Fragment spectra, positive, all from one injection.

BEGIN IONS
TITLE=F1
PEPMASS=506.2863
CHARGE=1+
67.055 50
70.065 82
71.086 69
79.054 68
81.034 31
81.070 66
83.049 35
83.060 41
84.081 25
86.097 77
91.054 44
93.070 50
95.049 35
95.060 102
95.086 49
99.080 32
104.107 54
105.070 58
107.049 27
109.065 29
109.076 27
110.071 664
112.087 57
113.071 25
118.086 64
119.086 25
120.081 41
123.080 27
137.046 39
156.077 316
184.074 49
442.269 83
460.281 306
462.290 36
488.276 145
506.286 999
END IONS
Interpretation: Best ion formula, uncertain: C26H40N3O7+. RT = 3.7 min.
Fragment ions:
67.055 C5H7+
70.065 C4H8N+
71.086 C5H11+
79.054 C6H7+
81.034 C5H5O+
81.070 C6H9+
83.049 C5H7O+
83.060 C4H7N2+
86.097 C5H12N+
91.054 C7H7+
93.070 C7H9+
95.049 C6H7O+
95.060 C5H7N2+
95.086 C7H11+
99.080 C6H11O+
104.107 C5H14NO+
105.070 C8H9+
107.049 C7H7O+
109.065 C7H9O+
109.076 C6H9N2+
110.071 C5H8N3+
112.087 C5H10N3+
118.086 C5H12NO2+
120.081 C8H10N+
123.080 C8H11O+
156.077 C6H10N3O2+
442.269 C25H36N3O4+ loss of CH2O2 + H2O
460.281 C25H38N3O5+ loss of CH2O2
488.276 C26H38N3O6+ loss of H2O
506.286 C26H40N3O7+ (precursor)

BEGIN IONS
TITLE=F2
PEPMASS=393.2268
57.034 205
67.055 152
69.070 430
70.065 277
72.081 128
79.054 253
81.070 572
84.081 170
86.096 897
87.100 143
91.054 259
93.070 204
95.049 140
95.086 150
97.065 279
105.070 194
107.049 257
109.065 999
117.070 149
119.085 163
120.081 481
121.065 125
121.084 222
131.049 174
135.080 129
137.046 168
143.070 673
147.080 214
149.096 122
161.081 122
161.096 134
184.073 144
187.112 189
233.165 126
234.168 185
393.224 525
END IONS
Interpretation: By mass alone: 149.096 C10H13O+, 143.070 C7H11O3+, 137.046 C5H5N4O+, 121.065 C8H9O+, 120.081 C8H10N+, 119.085 C9H11+, 117.070 C9H9+, 109.065 C7H9O+, 107.049 C7H7O+, 105.070 C8H9+, 97.065 C6H9O+, 95.086 C7H11+, 95.049 C6H7O+, 93.070 C7H9+, 91.054 C7H7+, 86.096 C5H12N+, 84.081 C5H10N+, 81.070 C6H9+, 79.054 C6H7+, 72.081 C4H10N+, 70.065 C4H8N+, 69.070 C5H9+, 67.055 C5H7+, 57.034 C3H5O+. Possible markers: 120.081 (phenylalanine immonium), 91.054 (benzyl or tropylium), 84.081 (lysine or pipecolate immonium). RT = 3.5 min

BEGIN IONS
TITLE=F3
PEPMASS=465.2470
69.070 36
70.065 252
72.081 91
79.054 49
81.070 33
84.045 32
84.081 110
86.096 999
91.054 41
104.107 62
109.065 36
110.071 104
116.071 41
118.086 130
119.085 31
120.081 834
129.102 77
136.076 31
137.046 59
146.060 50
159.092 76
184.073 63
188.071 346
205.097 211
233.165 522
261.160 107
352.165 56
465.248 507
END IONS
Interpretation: Ion C26H33N4O4+, likely [M+H]+ of C26H32N4O4; structure open. RT = 3.6 min.
Candidates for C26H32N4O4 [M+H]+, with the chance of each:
CCC(C)C(NC(=O)C(N)Cc1ccccc1)C(=O)NC(Cc1c[nH]c2ccccc12)C(=O)O, p=30%
CCC(C)C(N)C(=O)NC(Cc1ccccc1)C(=O)NC(Cc1c[nH]c2ccccc12)C(=O)O, p=5%
other, p=65%
Fragment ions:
70.065 C4H8N+
72.081 C4H10N+
79.054 C6H7+
84.081 C5H10N+
86.096 C5H12N+
91.054 C7H7+
104.107 C5H14NO+
110.071 C5H8N3+
116.071 C5H10NO2+
118.086 C5H12NO2+
120.081 C8H10N+
129.102 C6H13N2O+
137.046 C5H5N4O+
146.060 C9H8NO+
159.092 C10H11N2+
188.071 C11H10NO2+
205.097 C11H13N2O2+
233.165 C14H21N2O+
261.160 C15H21N2O2+
352.165 C20H22N3O3+
465.248 C26H33N4O4+ (precursor)

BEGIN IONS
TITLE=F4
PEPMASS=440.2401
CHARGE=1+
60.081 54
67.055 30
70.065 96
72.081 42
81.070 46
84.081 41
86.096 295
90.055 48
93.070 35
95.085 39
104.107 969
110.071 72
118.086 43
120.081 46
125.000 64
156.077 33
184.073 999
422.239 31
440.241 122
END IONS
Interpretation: A weak lead: PC 11:0, C19H38NO8P, [M+H]+. RT = 3.6 min.
Fragment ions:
60.081 C3H10N+
70.065 C4H8N+
72.081 C4H10N+
81.070 C6H9+
84.081 C5H10N+
86.096 C5H12N+
90.055 C3H8NO2+
104.107 C5H14NO+
118.086 C5H12NO2+
120.081 C8H10N+
125.000 C2H6O4P+
184.073 C5H15NO4P+
440.241 C19H39NO8P+ (precursor)

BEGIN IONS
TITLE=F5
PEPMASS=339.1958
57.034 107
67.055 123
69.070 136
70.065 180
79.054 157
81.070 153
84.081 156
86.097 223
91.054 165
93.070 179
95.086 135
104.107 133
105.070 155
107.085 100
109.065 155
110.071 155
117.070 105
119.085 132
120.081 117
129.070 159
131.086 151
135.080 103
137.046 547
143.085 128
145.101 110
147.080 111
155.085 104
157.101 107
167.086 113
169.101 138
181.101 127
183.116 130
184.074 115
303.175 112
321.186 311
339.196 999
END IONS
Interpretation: Neutral losses: H2O to 321.186. Candidate ion formulas, none certain: C15H27N6OS+ 0.66. Top candidate: [M+H]+ of C15H26N6OS. Assuming C15H27N6OS+: main product ions: 321.186 C15H25N6S+, 147.080 C10H11O+, 145.101 C11H13+, 143.085 C11H11+, 137.046 C5H5N4O+, 135.080 C9H11O+, 131.086 C10H11+, 129.070 C10H9+, 120.081 C8H10N+, 119.085 C9H11+, 117.070 C9H9+, 110.071 C5H8N3+, 109.065 C7H9O+, 107.085 C8H11+, 105.070 C8H9+, 104.107 C5H14NO+, 95.086 C7H11+, 93.070 C7H9+, 91.054 C7H7+, 86.097 C5H12N+, 84.081 C5H10N+, 81.070 C6H9+, 79.054 C6H7+, 70.065 C4H8N+, 69.070 C5H9+, 67.055 C5H7+, 57.034 C3H5O+. RT = 3.6 min

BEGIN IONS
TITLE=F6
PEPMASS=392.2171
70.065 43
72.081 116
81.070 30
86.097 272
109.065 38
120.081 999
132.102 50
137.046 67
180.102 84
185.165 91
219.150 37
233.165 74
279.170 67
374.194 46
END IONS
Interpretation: A weak lead: LPC O-8:0, C16H36NO6P, [M+Na]+. This scan alone may not settle the call. RT = 3.7 min.
Fragment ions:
70.065 C4H8N+
72.081 C4H10N+
86.097 C5H12N+
120.081 C8H10N+
132.102 C6H14NO2+
180.102 C10H14NO2+

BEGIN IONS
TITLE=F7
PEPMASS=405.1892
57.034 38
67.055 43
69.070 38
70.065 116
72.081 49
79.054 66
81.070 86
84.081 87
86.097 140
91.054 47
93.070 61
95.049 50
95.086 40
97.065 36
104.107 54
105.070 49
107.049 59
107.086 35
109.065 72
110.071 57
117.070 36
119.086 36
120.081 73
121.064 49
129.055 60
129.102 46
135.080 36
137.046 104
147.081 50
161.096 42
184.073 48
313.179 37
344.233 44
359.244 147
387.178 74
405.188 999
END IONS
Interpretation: Neutral losses: H2O to 387.178. By mass alone: 137.046 C5H5N4O+, 135.080 C9H11O+, 129.055 C6H9O3+, 120.081 C8H10N+, 119.086 C9H11+, 117.070 C9H9+, 110.071 C5H8N3+, 109.065 C7H9O+, 107.086 C8H11+, 107.049 C7H7O+, 105.070 C8H9+, 104.107 C5H14NO+, 97.065 C6H9O+, 95.086 C7H11+, 95.049 C6H7O+, 93.070 C7H9+, 91.054 C7H7+, 86.097 C5H12N+, 84.081 C5H10N+, 81.070 C6H9+, 79.054 C6H7+, 72.081 C4H10N+, 70.065 C4H8N+, 69.070 C5H9+, 67.055 C5H7+, 57.034 C3H5O+. Possible markers: 120.081 (phenylalanine immonium), 110.071 (histidine immonium), 104.107 (choline). RT = 3.6 min

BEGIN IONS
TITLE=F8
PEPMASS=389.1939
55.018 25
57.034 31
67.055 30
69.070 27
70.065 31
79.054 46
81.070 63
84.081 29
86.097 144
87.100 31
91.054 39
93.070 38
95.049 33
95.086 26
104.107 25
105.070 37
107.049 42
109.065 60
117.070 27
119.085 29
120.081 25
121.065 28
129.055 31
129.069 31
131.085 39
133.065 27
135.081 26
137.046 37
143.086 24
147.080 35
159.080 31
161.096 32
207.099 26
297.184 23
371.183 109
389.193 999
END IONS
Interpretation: Neutral losses: H2O to 371.183. By mass alone: 143.086 C11H11+, 137.046 C5H5N4O+, 135.081 C9H11O+, 131.085 C10H11+, 129.069 C10H9+, 129.055 C6H9O3+, 121.065 C8H9O+, 120.081 C8H10N+, 119.085 C9H11+, 117.070 C9H9+, 109.065 C7H9O+, 107.049 C7H7O+, 105.070 C8H9+, 104.107 C5H14NO+, 95.086 C7H11+, 95.049 C6H7O+, 93.070 C7H9+, 91.054 C7H7+, 86.097 C5H12N+, 84.081 C5H10N+, 81.070 C6H9+, 79.054 C6H7+, 70.065 C4H8N+, 69.070 C5H9+, 67.055 C5H7+, 57.034 C3H5O+, 55.018 C3H3O+. Possible markers: 120.081 (phenylalanine immonium), 104.107 (choline), 91.054 (benzyl or tropylium). Candidate ion formulas, none certain: C18H25N6O4+ 0.24. RT = 3.8 min

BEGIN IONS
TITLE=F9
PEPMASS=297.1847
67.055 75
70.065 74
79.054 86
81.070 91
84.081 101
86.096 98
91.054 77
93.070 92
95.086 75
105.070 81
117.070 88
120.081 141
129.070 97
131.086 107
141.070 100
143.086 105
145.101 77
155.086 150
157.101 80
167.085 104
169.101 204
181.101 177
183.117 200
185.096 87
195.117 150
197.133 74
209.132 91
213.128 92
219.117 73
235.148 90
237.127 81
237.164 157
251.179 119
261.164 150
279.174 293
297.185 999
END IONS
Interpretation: Neutral losses: H2O to 279.174, 2 H2O to 261.164, CH2O2 to 251.179, C2H4O2 to 237.164. By mass alone: 169.101 C13H13+, 157.101 C12H13+, 155.086 C12H11+, 145.101 C11H13+, 143.086 C11H11+, 141.070 C11H9+, 131.086 C10H11+, 129.070 C10H9+, 120.081 C8H10N+, 117.070 C9H9+, 105.070 C8H9+, 95.086 C7H11+, 93.070 C7H9+, 91.054 C7H7+, 86.096 C5H12N+, 84.081 C5H10N+, 81.070 C6H9+, 79.054 C6H7+, 70.065 C4H8N+, 67.055 C5H7+. Possible markers: 120.081 (phenylalanine immonium), 91.054 (benzyl or tropylium), 86.096 (leucine or isoleucine immonium). RT = 3.5 min

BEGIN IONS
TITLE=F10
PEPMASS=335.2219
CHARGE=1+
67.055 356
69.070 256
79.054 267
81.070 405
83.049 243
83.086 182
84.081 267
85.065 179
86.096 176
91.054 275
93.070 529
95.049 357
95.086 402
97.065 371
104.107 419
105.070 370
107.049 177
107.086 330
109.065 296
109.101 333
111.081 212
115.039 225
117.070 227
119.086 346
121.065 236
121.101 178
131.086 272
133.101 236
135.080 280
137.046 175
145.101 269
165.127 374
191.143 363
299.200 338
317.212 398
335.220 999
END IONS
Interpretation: Neutral losses: H2O to 317.212, 2 H2O to 299.200. By mass alone: 165.127 C11H17O+, 145.101 C11H13+, 135.080 C9H11O+, 133.101 C10H13+, 131.086 C10H11+, 121.101 C9H13+, 121.065 C8H9O+, 119.086 C9H11+, 117.070 C9H9+, 115.039 C5H7O3+, 111.081 C7H11O+, 109.101 C8H13+, 109.065 C7H9O+, 107.086 C8H11+, 107.049 C7H7O+, 105.070 C8H9+, 104.107 C5H14NO+, 97.065 C6H9O+, 95.086 C7H11+, 95.049 C6H7O+, 93.070 C7H9+, 91.054 C7H7+, 86.096 C5H12N+, 85.065 C5H9O+, 84.081 C5H10N+, 83.086 C6H11+, 83.049 C5H7O+, 81.070 C6H9+, 79.054 C6H7+, 69.070 C5H9+, 67.055 C5H7+. Possible markers: 104.107 (choline), 91.054 (benzyl or tropylium), 86.096 (leucine or isoleucine immonium). RT = 3.7 min

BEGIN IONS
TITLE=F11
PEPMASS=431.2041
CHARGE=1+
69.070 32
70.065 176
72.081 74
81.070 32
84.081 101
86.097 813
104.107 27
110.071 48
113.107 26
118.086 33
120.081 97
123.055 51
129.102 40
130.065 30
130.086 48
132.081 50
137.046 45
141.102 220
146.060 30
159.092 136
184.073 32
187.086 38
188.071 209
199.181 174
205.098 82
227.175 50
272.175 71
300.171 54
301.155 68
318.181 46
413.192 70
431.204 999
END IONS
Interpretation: Candidate ion formulas, none certain: C20H27N6O5+ 0.59. Top candidate: [M+H]+ of C20H26N6O5. Assuming C20H27N6O5+: fragment formulas: 413.192 C20H25N6O4+, 318.181 C17H24N3O3+, 301.155 C17H21N2O3+, 300.171 C17H22N3O2+, 272.175 C16H22N3O+, 227.175 C12H23N2O2+, 205.098 C11H13N2O2+, 188.071 C11H10NO2+, 187.086 C11H11N2O+, 159.092 C10H11N2+, 141.102 C7H13N2O+, 137.046 C5H5N4O+, 132.081 C9H10N+, 130.086 C6H12NO2+, 129.102 C6H13N2O+, 123.055 C6H7N2O+, 120.081 C8H10N+, 118.086 C5H12NO2+, 110.071 C5H8N3+, 86.097 C5H12N+, 84.081 C5H10N+, 72.081 C4H10N+, 70.065 C4H8N+. RT = 3.5 min

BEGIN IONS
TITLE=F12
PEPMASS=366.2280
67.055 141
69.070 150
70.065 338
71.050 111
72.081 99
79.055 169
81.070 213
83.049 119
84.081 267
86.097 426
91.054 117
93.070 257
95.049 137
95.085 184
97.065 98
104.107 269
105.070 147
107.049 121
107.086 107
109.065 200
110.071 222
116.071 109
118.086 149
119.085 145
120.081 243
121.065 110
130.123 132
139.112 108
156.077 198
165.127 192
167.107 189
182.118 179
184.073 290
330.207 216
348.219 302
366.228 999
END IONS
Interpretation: Neutral losses: 2 H2O to 330.207. By mass alone: 156.077 C6H10N3O2+, 139.112 C9H15O+, 130.123 C7H16NO+, 121.065 C8H9O+, 120.081 C8H10N+, 119.085 C9H11+, 118.086 C5H12NO2+, 116.071 C5H10NO2+, 110.071 C5H8N3+, 109.065 C7H9O+, 107.086 C8H11+, 107.049 C7H7O+, 105.070 C8H9+, 104.107 C5H14NO+, 97.065 C6H9O+, 95.085 C7H11+, 95.049 C6H7O+, 93.070 C7H9+, 91.054 C7H7+, 86.097 C5H12N+, 84.081 C5H10N+, 83.049 C5H7O+, 81.070 C6H9+, 79.055 C6H7+, 72.081 C4H10N+, 71.050 C4H7O+, 70.065 C4H8N+, 69.070 C5H9+, 67.055 C5H7+. Possible markers: 120.081 (phenylalanine immonium), 110.071 (histidine immonium), 104.107 (choline). RT = 3.7 min

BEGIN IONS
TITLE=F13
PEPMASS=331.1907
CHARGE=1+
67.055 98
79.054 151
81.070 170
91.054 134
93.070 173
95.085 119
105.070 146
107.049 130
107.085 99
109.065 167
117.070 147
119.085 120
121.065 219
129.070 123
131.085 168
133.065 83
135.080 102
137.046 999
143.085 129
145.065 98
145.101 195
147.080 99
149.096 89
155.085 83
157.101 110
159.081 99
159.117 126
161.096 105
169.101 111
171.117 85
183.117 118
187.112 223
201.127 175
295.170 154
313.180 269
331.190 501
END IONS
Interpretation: The ion is C20H27O4+. RT = 3.7 min.
Fragment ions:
67.055 C5H7+
79.054 C6H7+
81.070 C6H9+
91.054 C7H7+
93.070 C7H9+
95.085 C7H11+
105.070 C8H9+
107.049 C7H7O+
107.085 C8H11+
109.065 C7H9O+
117.070 C9H9+
119.085 C9H11+
121.065 C8H9O+
129.070 C10H9+
131.085 C10H11+
133.065 C9H9O+
135.080 C9H11O+
143.085 C11H11+
145.065 C10H9O+
145.101 C11H13+
147.080 C10H11O+
149.096 C10H13O+
155.085 C12H11+
157.101 C12H13+
159.081 C11H11O+
159.117 C12H15+
161.096 C11H13O+
169.101 C13H13+
171.117 C13H15+
183.117 C14H15+
187.112 C13H15O+
201.127 C14H17O+
295.170 C20H23O2+ loss of 2 H2O
313.180 C20H25O3+ loss of H2O
331.190 C20H27O4+ (precursor)

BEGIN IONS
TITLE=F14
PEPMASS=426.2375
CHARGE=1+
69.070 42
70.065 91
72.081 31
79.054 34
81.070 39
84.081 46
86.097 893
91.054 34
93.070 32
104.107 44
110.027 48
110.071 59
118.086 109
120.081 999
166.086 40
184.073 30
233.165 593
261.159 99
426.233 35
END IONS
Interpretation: [M+H]+ of C24H31N3O4; a weak lead is Leu-Phe-Phe, CC(C)CC(N)C(=O)NC(Cc1ccccc1)C(=O)NC(Cc1ccccc1)C(=O)O or something close to it. Class: Polypeptides. RT = 3.6 min.
Candidates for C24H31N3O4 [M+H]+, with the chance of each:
Phe-Leu-Phe, CC(C)CC(NC(=O)C(N)Cc1ccccc1)C(=O)NC(Cc1ccccc1)C(=O)O, p=25%
Leu-Phe-Phe, CC(C)CC(N)C(=O)NC(Cc1ccccc1)C(=O)NC(Cc1ccccc1)C(=O)O, p=14%
Phe-Phe-Leu, CC(C)CC(NC(=O)C(Cc1ccccc1)NC(=O)C(N)Cc1ccccc1)C(=O)O, p=4%
Phe-Ile-Phe, CCC(C)C(NC(=O)C(N)Cc1ccccc1)C(=O)NC(Cc1ccccc1)C(=O)O, p=3%
other, p=54%
Fragment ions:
69.070 C5H9+
70.065 C4H8N+
84.081 C5H10N+
86.097 C5H12N+
104.107 C5H14NO+
110.071 C5H8N3+
118.086 C5H12NO2+
120.081 C8H10N+
233.165 C14H21N2O+
261.159 C15H21N2O2+

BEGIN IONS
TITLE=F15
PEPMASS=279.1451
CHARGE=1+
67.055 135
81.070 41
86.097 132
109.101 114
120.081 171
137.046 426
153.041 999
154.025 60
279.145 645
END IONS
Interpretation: Candidate ion formulas, none certain: C13H19N4O3+ 0.52. Top candidate: [M+H]+ of C13H18N4O3. Assuming C13H19N4O3+: assigned ions: 154.025 C5H4N3O3+, 153.041 C5H5N4O2+, 137.046 C5H5N4O+, 120.081 C8H10N+, 109.101 C8H13+, 86.097 C5H12N+, 81.070 C6H9+, 67.055 C5H7+. RT = 3.5 min

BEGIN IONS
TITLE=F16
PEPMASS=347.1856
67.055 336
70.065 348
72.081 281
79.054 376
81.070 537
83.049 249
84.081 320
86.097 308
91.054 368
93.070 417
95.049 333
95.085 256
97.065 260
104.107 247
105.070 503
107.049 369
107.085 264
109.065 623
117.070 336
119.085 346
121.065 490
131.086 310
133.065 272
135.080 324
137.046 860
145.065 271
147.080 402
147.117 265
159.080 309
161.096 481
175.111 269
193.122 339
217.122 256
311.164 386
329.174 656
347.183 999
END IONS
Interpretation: Neutral losses: H2O to 329.174, 2 H2O to 311.164. By mass alone: 147.117 C11H15+, 137.046 C5H5N4O+, 135.080 C9H11O+, 131.086 C10H11+, 121.065 C8H9O+, 119.085 C9H11+, 117.070 C9H9+, 109.065 C7H9O+, 107.085 C8H11+, 107.049 C7H7O+, 105.070 C8H9+, 104.107 C5H14NO+, 97.065 C6H9O+, 95.085 C7H11+, 95.049 C6H7O+, 93.070 C7H9+, 91.054 C7H7+, 86.097 C5H12N+, 84.081 C5H10N+, 83.049 C5H7O+, 81.070 C6H9+, 79.054 C6H7+, 72.081 C4H10N+, 70.065 C4H8N+, 67.055 C5H7+. Possible markers: 104.107 (choline), 91.054 (benzyl or tropylium), 86.097 (leucine or isoleucine immonium). RT = 3.5 min

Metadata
Source given for the study: environmental samples
MS platform: Q Exactive
Preparation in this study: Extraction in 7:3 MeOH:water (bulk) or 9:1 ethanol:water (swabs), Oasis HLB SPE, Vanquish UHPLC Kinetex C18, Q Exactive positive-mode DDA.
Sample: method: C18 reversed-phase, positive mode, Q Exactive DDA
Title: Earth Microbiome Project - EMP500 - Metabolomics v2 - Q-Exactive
